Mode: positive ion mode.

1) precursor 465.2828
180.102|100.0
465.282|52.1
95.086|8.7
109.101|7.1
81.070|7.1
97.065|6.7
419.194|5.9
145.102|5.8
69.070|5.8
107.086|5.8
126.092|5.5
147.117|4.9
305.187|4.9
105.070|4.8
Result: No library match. No confident formula. Low-mass fragments fit 145.102 C11H13+, 126.092 C7H12NO+, 109.101 C8H13+, 107.086 C8H11+, 97.065 C6H9O+, 95.086 C7H11+, 81.070 C6H9+, 69.070 C5H9+. It comes off at 4.0 min.

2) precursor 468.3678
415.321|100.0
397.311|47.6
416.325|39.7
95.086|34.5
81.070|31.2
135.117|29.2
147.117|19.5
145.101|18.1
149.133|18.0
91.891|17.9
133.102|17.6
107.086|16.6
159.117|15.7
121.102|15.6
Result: Likely trihydroxycholestanoic acid, CC(CCCC(C)C1CCC2C3C(O)CC4CC(O)CCC4(C)C3CC(O)C12C)C(=O)O (C27H46O5, [M+NH4]+). Likely class: Steroids and steroid derivatives. Estimated probability 0.72. It comes off at 5.0 min.
Fragment ions: 415.321 C27H43O3+ (loss of 2 H2O + NH3); 397.311 C27H41O2+ (loss of H9NO3); 159.117 C12H15+; 149.133 C11H17+; 147.117 C11H15+; 145.101 C11H13+; 135.117 C10H15+; 133.102 C10H13+; 121.102 C9H13+; 107.086 C8H11+; 95.086 C7H11+; 81.070 C6H9+
Structure candidates for C27H46O5 [M+NH4]+, most likely first: trihydroxycholestanoic acid, CC(CCCC(C)C1CCC2C3C(O)CC4CC(O)CCC4(C)C3CC(O)C12C)C(=O)O (0.72); CC(CCCC(C)C1CC(O)C2C3C(O)CC4CC(O)CCC4(C)C3CCC12C)C(=O)O (0.03); something else (0.25)

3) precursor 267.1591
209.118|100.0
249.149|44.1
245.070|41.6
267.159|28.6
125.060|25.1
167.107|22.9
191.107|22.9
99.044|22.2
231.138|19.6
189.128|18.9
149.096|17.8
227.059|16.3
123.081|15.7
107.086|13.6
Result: Ion C15H23O4+, likely [M+H]+ of C15H22O4; structure open. Estimated probability 0.79. It comes off at 3.1 min.
Fragment ions: 267.159 C15H23O4+ precursor; 249.149 C15H21O3+ (loss of H2O); 231.138 C15H19O2+ (loss of 2 H2O); 209.118 C12H17O3+ (loss of C3H6O); 191.107 C12H15O2+ (loss of C3H8O2); 189.128 C13H17O+ (loss of C2H6O3); 167.107 C10H15O2+ (loss of C5H8O2); 149.096 C10H13O+ (loss of C5H10O3); 125.060 C7H9O2+ (loss of C8H14O2); 123.081 C8H11O+ (loss of C7H12O3); 107.086 C8H11+ (loss of C7H12O4); 99.044 C5H7O2+ (loss of C10H16O2)

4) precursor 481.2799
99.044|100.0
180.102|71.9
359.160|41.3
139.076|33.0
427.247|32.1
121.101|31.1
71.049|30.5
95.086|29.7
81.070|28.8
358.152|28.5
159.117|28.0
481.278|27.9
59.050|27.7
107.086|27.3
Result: Best ion formula, uncertain: C26H41O8+. Estimated probability 0.81. It comes off at 3.6 min.
Fragment ions: 481.278 C26H41O8+ precursor; 427.247 C26H35O5+ (loss of 3 H2O); 159.117 C12H15+; 139.076 C8H11O2+; 121.101 C9H13+; 107.086 C8H11+; 99.044 C5H7O2+; 95.086 C7H11+; 81.070 C6H9+; 71.049 C4H7O+; 59.050 C3H7O+

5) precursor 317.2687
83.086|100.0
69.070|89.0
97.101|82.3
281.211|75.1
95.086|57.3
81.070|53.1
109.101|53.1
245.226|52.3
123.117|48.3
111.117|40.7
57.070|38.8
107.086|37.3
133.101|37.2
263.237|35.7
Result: [M+H]+ of C18H36O4; probably 9,10-Dihydroxystearic acid, CCCCCCCCC(O)C(O)CCCCCCCC(=O)O or a near isomer. Likely class: Fatty Acyls. Estimated probability 0.82. It comes off at 4.9 min.
Fragment ions: 263.237 C18H31O+ (loss of 3 H2O); 245.226 C18H29+ (loss of H8O4); 133.101 C10H13+ (loss of C8H24O4); 123.117 C9H15+ (loss of C9H22O4); 111.117 C8H15+; 109.101 C8H13+; 107.086 C8H11+; 97.101 C7H13+; 95.086 C7H11+; 83.086 C6H11+; 81.070 C6H9+; 69.070 C5H9+; 57.070 C4H9+

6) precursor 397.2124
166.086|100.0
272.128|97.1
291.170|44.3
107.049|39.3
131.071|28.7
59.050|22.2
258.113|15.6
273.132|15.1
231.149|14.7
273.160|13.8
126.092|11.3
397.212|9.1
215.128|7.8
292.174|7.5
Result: Best ion formula, uncertain: C23H29N2O4+. Estimated probability 0.61. It comes off at 3.5 min.
Fragment ions: 397.212 C23H29N2O4+ precursor; 291.170 C16H23N2O3+ (loss of C7H6O); 273.160 C16H21N2O2+ (loss of C7H8O2); 272.128 C16H18NO3+ (loss of C7H11NO); 258.113 C15H16NO3+ (loss of C8H13NO); 231.149 C14H19N2O+ (loss of C9H10O3); 215.128 C11H19O4+ (loss of C12H10N2); 166.086 C9H12NO2+; 131.071 C6H11O3+; 126.092 C7H12NO+; 107.049 C7H7O+; 59.050 C3H7O+

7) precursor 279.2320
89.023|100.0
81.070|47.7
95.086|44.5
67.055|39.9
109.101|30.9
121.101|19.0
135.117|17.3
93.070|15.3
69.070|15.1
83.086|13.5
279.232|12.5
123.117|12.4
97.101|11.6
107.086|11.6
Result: Composition C18H31O2+; not identified further. Estimated probability 1.00. It comes off at 5.1 min.
Fragment ions: 279.232 C18H31O2+ precursor; 135.117 C10H15+ (loss of C8H16O2); 123.117 C9H15+ (loss of C9H16O2); 121.101 C9H13+ (loss of C9H18O2); 109.101 C8H13+ (loss of C10H18O2); 107.086 C8H11+ (loss of C10H20O2); 97.101 C7H13+ (loss of C11H18O2); 95.086 C7H11+ (loss of C11H20O2); 93.070 C7H9+ (loss of C11H22O2); 83.086 C6H11+ (loss of C12H20O2); 81.070 C6H9+ (loss of C12H22O2); 69.070 C5H9+; 67.055 C5H7+

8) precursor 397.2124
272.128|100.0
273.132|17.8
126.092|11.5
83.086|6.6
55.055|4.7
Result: Best ion formula, uncertain: C23H29N2O4+. Estimated probability 0.67. It comes off at 3.1 min.
Fragment ions: 272.128 C16H18NO3+ (loss of C7H11NO); 126.092 C7H12NO+; 83.086 C6H11+; 55.055 C4H7+

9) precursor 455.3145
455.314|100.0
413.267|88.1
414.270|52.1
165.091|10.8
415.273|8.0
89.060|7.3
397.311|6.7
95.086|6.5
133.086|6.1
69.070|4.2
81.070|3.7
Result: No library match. No confident formula. Low-mass fragments fit 133.086 C6H13O3+, 95.086 C7H11+, 89.060 C4H9O2+. It comes off at 4.7 min.

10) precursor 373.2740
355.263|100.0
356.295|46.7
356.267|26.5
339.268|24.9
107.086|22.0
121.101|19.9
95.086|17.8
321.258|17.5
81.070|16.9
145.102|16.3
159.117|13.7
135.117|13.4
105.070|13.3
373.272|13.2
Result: [M+H-2H2O]+ of C24H40O5; probably cholic acid, CC(CCC(=O)O)C1CCC2C3C(O)CC4CC(O)CCC4(C)C3CC(O)C12C or a near isomer. Likely class: Steroids and steroid derivatives. Estimated probability 0.81. It comes off at 4.5 min.
Fragment ions: 373.272 C24H37O3+ precursor; 355.263 C24H35O2+ (loss of H2O); 159.117 C12H15+; 145.102 C11H13+; 135.117 C10H15+; 121.101 C9H13+; 107.086 C8H11+; 105.070 C8H9+; 95.086 C7H11+; 81.070 C6H9+
Structure candidates for C24H40O5 [M+H-2H2O]+, most likely first: cholic acid, CC(CCC(=O)O)C1CCC2C3C(O)CC4CC(O)CCC4(C)C3CC(O)C12C (0.17); 3alpha,12alpha,15alpha-Trihydroxy-5beta-cholan-24-oic Acid, CC(CCC(=O)O)C1CC(O)C2C3CCC4CC(O)CCC4(C)C3CC(O)C12C (0.06); CC(CCC(=O)O)C1CCC2C3CCC4CC(O)(O)CCC4(C)C3CC(O)C12C (0.04); something else (0.73)

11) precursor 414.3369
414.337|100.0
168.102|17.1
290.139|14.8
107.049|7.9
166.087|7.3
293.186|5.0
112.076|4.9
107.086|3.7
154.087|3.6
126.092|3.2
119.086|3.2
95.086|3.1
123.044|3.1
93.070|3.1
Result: Best ion formula, uncertain: C27H44NO2+. Estimated probability 0.86. It comes off at 3.7 min.
Fragment ions: 414.337 C27H44NO2+ precursor; 168.102 C9H14NO2+; 166.087 C9H12NO2+; 154.087 C8H12NO2+; 126.092 C7H12NO+; 123.044 C7H7O2+; 119.086 C9H11+; 112.076 C6H10NO+; 107.086 C8H11+; 107.049 C7H7O+; 95.086 C7H11+; 93.070 C7H9+
Structure candidates for C27H43NO2 [M+H]+, most likely first: Solasodine, CC1CCC2(NC1)OC1CC3C4CC=C5CC(O)CCC5(C)C4CCC3(C)C1C2C (0.28); CC(C)CCC1OC2CC3C4CCC5=CC(=O)C(N)CC5(C)C4CCC3(C)C2C1C (0.08); CC(C)CCC1OC2CC3C4CCC5=CC(=O)CC(N)C5(C)C4CCC3(C)C2C1C (0.06); something else (0.58)

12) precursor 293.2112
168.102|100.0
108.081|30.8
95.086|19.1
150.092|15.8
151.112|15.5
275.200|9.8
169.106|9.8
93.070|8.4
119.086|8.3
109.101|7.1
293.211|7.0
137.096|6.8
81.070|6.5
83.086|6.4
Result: Composition C18H29O3+; not identified further. Some main peaks are unassigned, so the spectrum may be mixed. It comes off at 3.3 min.

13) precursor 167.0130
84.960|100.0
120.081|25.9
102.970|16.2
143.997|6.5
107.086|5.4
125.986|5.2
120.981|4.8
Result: Likely calcium adduct ion: CaC5H7N2O2+. Estimated probability 0.86. It comes off at 5.0 min.

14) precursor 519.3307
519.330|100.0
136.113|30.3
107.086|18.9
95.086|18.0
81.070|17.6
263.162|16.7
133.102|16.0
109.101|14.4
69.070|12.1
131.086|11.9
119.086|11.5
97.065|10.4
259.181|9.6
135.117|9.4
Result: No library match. No confident formula. Low-mass fragments fit 136.113 C9H14N+, 135.117 C10H15+, 133.102 C10H13+, 131.086 C10H11+, 119.086 C9H11+, 109.101 C8H13+, 107.086 C8H11+, 97.065 C6H9O+, 95.086 C7H11+, 81.070 C6H9+, 69.070 C5H9+. It comes off at 4.8 min.

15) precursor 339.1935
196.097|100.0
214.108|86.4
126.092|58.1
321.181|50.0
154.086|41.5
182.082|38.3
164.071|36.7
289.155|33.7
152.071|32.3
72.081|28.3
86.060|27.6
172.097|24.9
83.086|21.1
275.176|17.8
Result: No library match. No confident formula. Low-mass fragments fit 172.097 C8H14NO3+, 154.086 C8H12NO2+, 152.071 C8H10NO2+, 126.092 C7H12NO+, 86.060 C4H8NO+, 83.086 C6H11+, 72.081 C4H10N+. It comes off at 2.8 min.

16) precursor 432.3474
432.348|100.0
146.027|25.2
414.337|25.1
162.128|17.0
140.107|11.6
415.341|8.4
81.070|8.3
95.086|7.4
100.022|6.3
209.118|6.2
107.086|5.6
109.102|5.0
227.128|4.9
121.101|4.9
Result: Ion C27H46NO3+, likely [M+H]+ of C27H45NO3; structure open. Estimated probability 0.94. It comes off at 3.8 min.
Fragment ions: 432.348 C27H46NO3+ precursor; 414.337 C27H44NO2+ (loss of H2O); 209.118 C12H17O3+; 162.128 C11H16N+; 140.107 C8H14NO+; 121.101 C9H13+; 109.102 C8H13+; 107.086 C8H11+; 95.086 C7H11+; 81.070 C6H9+

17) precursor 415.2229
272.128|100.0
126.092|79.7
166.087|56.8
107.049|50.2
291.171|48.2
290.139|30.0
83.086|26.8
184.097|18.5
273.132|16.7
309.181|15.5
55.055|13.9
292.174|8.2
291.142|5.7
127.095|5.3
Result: Ion C23H31N2O5+, likely [M+H]+ of C23H30N2O5; structure open. Estimated probability 0.72. It comes off at 3.3 min.
Fragment ions: 309.181 C16H25N2O4+ (loss of C7H6O); 291.171 C16H23N2O3+ (loss of C7H8O2); 290.139 C16H20NO4+ (loss of C7H11NO); 272.128 C16H18NO3+ (loss of C7H13NO2); 184.097 C9H14NO3+; 166.087 C9H12NO2+; 126.092 C7H12NO+; 107.049 C7H7O+; 83.086 C6H11+; 55.055 C4H7+

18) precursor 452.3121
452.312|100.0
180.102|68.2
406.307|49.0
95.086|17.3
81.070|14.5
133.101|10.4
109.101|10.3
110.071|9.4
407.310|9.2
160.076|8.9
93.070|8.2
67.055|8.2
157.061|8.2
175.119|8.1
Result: Ion C24H42N3O5+, likely [M+H]+ of C24H41N3O5; structure open. This scan alone may not settle the call. Estimated probability 0.74. It comes off at 3.9 min.
Fragment ions: 452.312 C24H42N3O5+ precursor; 406.307 C23H40N3O3+ (loss of CH2O2); 180.102 C10H14NO2+; 160.076 C10H10NO+; 157.061 C6H9N2O3+; 133.101 C10H13+; 110.071 C5H8N3+; 109.101 C8H13+; 95.086 C7H11+; 93.070 C7H9+; 81.070 C6H9+; 67.055 C5H7+
Structure candidates for C24H41N3O5 [M+H]+, most likely first: O=C(O)CCCCCCCCCCCCCCCCC(=O)NC(Cc1cnc[nH]1)C(=O)O (in silico) (0.13); something else (0.87)

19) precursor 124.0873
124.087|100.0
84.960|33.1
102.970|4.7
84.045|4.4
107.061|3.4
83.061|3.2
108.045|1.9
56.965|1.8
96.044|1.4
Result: Best ion formula, uncertain: C6H10N3+. The call may need more than this one scan. It comes off at 5.3 min.

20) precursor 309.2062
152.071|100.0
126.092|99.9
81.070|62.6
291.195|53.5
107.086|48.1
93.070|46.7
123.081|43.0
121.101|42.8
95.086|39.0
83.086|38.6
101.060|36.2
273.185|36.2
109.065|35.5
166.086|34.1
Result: Composition C18H29O4+; not identified further. Estimated probability 0.96. It comes off at 3.4 min.
Fragment ions: 291.195 C18H27O3+ (loss of H2O); 273.185 C18H25O2+ (loss of 2 H2O); 123.081 C8H11O+ (loss of C10H18O3); 121.101 C9H13+ (loss of C9H16O4); 109.065 C7H9O+; 107.086 C8H11+; 101.060 C5H9O2+; 95.086 C7H11+; 93.070 C7H9+; 83.086 C6H11+; 81.070 C6H9+

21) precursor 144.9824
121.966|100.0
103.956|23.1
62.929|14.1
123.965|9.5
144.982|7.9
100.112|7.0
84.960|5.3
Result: Reads as inorganic or metal-containing ion. Estimated probability 0.80. It comes off at 4.7 min.

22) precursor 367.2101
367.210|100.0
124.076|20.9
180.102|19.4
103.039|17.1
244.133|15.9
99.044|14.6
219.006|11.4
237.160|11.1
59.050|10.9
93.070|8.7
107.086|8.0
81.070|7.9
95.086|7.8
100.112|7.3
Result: Ion C18H32NaO6+, likely [M+Na]+ of C18H32O6; structure open. This scan alone may not settle the call. Estimated probability 0.71. It comes off at 3.5 min.
Fragment ions: 367.210 C18H32NaO6+ precursor; 107.086 C8H11+; 103.039 C4H7O3+; 99.044 C5H7O2+; 95.086 C7H11+; 93.070 C7H9+; 81.070 C6H9+; 59.050 C3H7O+

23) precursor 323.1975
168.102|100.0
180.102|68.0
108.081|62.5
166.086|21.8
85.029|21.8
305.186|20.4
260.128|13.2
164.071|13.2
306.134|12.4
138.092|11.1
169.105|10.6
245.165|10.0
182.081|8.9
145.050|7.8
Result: Best ion formula, uncertain: C17H27N2O4+. Estimated probability 0.64. It comes off at 3.0 min.
Fragment ions: 305.186 C17H25N2O3+ (loss of H2O); 260.128 C15H18NO3+ (loss of C2H9NO); 245.165 C15H21N2O+ (loss of C2H6O3); 182.081 C9H12NO3+ (loss of C8H15NO); 180.102 C10H14NO2+ (loss of C7H13NO2); 168.102 C9H14NO2+ (loss of C8H13NO2); 166.086 C9H12NO2+ (loss of C8H15NO2); 164.071 C9H10NO2+ (loss of C8H17NO2); 145.050 C6H9O4+ (loss of C11H18N2); 138.092 C8H12NO+ (loss of C9H15NO3); 108.081 C7H10N+; 85.029 C4H5O2+

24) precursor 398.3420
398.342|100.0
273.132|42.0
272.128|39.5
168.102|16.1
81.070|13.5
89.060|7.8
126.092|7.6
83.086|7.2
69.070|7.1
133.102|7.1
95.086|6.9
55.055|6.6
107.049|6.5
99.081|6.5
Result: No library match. No confident formula. Low-mass fragments fit 133.102 C10H13+, 126.092 C7H12NO+, 107.049 C7H7O+, 99.081 C6H11O+, 95.086 C7H11+, 89.060 C4H9O2+, 83.086 C6H11+, 81.070 C6H9+, 69.070 C5H9+, 55.055 C4H7+. It comes off at 4.4 min.

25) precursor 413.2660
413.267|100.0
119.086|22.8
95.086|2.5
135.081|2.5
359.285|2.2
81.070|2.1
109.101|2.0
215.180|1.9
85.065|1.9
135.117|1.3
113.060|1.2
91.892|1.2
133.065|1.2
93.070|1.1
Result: Best ion formula, uncertain: C24H38NaO4+. Estimated probability 0.81. It comes off at 5.0 min.
Fragment ions: 413.267 C24H38NaO4+ precursor; 215.180 C16H23+ (loss of C8H15NaO4); 135.117 C10H15+; 135.081 C9H11O+; 133.065 C9H9O+; 119.086 C9H11+; 113.060 C6H9O2+; 109.101 C8H13+; 95.086 C7H11+; 93.070 C7H9+; 85.065 C5H9O+; 81.070 C6H9+
Structure candidates for C24H38O4 [M+Na]+, most likely first: Apocholic acid, CC(CCC(=O)O)C1CCC2=C3CCC4CC(O)CCC4(C)C3CC(O)C21C (0.21); 7alpha-hydroxy-3-oxo-5beta-cholan-24-oate, CC(CCC(=O)O)C1CCC2C3C(O)CC4CC(=O)CCC4(C)C3CCC12C (0.18); CC(CCC(=O)O)C1CCC2C3CC(=O)C4CC(O)CCC4(C)C3CCC12C (0.13); 3beta-Hydroxy-11-oxo-5beta-cholan-24-oic Acid, CC(CCC(=O)O)C1CCC2C3CCC4CC(O)CCC4(C)C3C(=O)CC12C (0.05); something else (0.43)

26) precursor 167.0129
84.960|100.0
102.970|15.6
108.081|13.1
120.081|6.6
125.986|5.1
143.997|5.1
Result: Reads as inorganic or metal-containing ion. Estimated probability 0.80. It comes off at 4.2 min.

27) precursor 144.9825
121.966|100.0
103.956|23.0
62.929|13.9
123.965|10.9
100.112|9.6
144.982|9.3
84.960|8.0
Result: Reads as inorganic or metal-containing ion. Estimated probability 0.80. It comes off at 4.5 min.

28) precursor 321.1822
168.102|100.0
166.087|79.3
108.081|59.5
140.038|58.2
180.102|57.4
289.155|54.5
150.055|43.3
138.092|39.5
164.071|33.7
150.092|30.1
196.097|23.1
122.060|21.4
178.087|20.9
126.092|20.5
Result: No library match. Formula candidates: C17H25N2O4+, score 0.77. The first would be C17H24N2O4 as [M+H]+. Assuming C17H25N2O4+: fragments: 289.155 C16H21N2O3+, 196.097 C10H14NO3+, 180.102 C10H14NO2+, 178.087 C10H12NO2+, 168.102 C9H14NO2+, 166.087 C9H12NO2+, 164.071 C9H10NO2+, 150.092 C9H12NO+, 150.055 C8H8NO2+, 138.092 C8H12NO+, 126.092 C7H12NO+, 122.060 C7H8NO+, 108.081 C7H10N+. It comes off at 3.6 min.

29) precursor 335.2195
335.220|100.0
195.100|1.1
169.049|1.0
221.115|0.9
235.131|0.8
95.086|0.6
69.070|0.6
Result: Best ion formula, uncertain: C18H32NaO4+. Estimated probability 0.87. It comes off at 4.9 min.
Fragment ions: 335.220 C18H32NaO4+ precursor; 235.131 C12H20NaO3+ (loss of C6H12O); 221.115 C11H18NaO3+ (loss of C7H14O); 195.100 C9H16NaO3+ (loss of C9H16O); 95.086 C7H11+; 69.070 C5H9+
Structure candidates for C18H32O4 [M+Na]+, most likely first: 1,4-dioxacycloicosane-5,20-dione, O=C1CCCCCCCCCCCCCCC(=O)OCCO1 (0.12); something else (0.88)

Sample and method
Source: Homo sapiens
Acquired on: Q Exactive
Study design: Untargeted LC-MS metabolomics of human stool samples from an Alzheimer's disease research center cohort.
Material: stool
Dataset: U19 Stanford ADRC Samples
MassIVE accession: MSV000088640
